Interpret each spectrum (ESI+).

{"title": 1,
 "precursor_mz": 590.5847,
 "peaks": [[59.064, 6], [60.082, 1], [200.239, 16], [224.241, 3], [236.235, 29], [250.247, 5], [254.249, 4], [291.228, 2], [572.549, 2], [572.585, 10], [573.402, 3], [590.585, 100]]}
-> Ion formula probably C39H76NO2+. A better scan would help confirm this. Retention 8.3 min.

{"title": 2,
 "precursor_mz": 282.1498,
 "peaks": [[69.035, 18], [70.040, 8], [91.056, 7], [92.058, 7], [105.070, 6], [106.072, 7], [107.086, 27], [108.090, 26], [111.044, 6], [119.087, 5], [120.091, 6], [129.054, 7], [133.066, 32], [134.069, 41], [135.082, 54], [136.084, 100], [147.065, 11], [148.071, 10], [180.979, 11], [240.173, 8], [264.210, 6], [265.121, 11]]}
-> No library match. No confident formula. Fragments with one fitting formula: 135.082 C9H11O+, 107.086 C8H11+, 105.070 C8H9+. Retention 0.7 min.

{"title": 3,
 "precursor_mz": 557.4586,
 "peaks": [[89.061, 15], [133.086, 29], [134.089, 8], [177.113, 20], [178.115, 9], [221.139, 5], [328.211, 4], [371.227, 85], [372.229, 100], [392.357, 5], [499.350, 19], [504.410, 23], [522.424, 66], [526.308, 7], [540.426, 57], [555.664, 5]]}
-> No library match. No confident formula. Mass differences fit H2O + NH3 to 522.424. Fragments with one fitting formula: 133.086 C6H13O3+. Commonly read as 133.086 (polyethylene glycol unit), though other structures fit. Retention 1.5 min.

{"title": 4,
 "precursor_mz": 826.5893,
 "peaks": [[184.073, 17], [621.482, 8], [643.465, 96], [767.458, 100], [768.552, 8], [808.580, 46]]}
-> Ion formula probably C47H83N2NaO6P+. What was isolated is the M+1 isotope of that ion. Retention 5.6 min.

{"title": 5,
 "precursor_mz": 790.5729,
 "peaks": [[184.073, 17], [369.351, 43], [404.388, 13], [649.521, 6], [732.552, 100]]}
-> Ion formula probably C46H81NO7P+. A better scan would help confirm this. Retention 6.0 min.

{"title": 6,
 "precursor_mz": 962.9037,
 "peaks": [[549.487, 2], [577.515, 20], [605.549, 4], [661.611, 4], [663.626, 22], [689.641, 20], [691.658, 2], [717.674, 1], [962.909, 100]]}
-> Ion formula probably C61H120NO6+. Retention 11.6 min.

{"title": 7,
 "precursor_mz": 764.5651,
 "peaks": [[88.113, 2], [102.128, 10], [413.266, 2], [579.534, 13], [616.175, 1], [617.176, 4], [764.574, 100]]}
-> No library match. No confident formula. Fragments with one fitting formula: 102.128 C6H16N+, 88.113 C5H14N+. Retention 17.1 min.

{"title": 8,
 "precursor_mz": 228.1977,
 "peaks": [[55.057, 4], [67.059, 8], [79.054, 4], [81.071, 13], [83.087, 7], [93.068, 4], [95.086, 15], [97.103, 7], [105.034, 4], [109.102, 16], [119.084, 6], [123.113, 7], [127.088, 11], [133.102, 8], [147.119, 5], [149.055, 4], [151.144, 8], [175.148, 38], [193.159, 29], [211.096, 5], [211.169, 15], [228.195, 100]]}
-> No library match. No confident formula. Fragments with one fitting formula: 109.102 C8H13+, 95.086 C7H11+. Retention 3.0 min.

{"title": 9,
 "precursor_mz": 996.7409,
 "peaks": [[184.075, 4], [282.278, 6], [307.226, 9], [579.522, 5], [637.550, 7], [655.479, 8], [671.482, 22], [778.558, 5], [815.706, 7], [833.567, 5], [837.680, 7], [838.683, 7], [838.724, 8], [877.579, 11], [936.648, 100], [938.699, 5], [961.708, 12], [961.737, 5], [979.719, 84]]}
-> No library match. No confident formula. Mass differences fit NH3 to 979.719, H2O + NH3 to 961.708. Retention 8.1 min.

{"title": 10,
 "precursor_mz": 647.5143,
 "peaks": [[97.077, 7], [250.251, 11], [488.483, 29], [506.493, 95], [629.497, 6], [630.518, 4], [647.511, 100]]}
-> Tentatively the lipid PE-Cer 33:1;O2 (C35H71N2O6P, [M+H]+). (p = 0.60). Retention 5.6 min.
Peaks: m/z 97.077 C5H9N2+; m/z 488.483 C33H62NO+; m/z 506.493 C33H64NO2+; m/z 647.511 precursor

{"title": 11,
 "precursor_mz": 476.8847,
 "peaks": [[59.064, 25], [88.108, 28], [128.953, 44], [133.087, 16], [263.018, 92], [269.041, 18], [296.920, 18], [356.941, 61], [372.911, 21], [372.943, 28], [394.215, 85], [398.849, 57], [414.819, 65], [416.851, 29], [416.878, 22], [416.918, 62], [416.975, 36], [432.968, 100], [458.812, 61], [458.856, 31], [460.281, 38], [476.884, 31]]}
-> Reads as inorganic or metal-containing ion. (p = 0.65). Retention 15.4 min.

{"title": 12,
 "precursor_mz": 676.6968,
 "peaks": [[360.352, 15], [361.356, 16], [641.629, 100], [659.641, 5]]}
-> Reads as inorganic or metal-containing ion. (p = 0.80). Retention 9.2 min.

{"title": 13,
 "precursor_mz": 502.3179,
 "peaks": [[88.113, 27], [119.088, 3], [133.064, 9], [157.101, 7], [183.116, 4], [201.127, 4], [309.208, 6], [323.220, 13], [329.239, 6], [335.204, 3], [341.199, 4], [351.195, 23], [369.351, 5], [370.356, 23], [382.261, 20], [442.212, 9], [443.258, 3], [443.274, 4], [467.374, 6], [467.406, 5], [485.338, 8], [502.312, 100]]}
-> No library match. No confident formula. Fragments with one fitting formula: 157.101 C12H13+, 88.113 C5H14N+. Retention 3.1 min.

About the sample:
Sample origin: Homo sapiens
Study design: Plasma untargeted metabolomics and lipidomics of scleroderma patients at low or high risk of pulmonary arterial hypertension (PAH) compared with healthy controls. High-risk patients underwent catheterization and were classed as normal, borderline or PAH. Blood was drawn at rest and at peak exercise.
This injection: method: reversed-phase LC-MS, positive mode, QTOF; treatment: peak exercise; material: plasma; clinical group: healthy control
Project: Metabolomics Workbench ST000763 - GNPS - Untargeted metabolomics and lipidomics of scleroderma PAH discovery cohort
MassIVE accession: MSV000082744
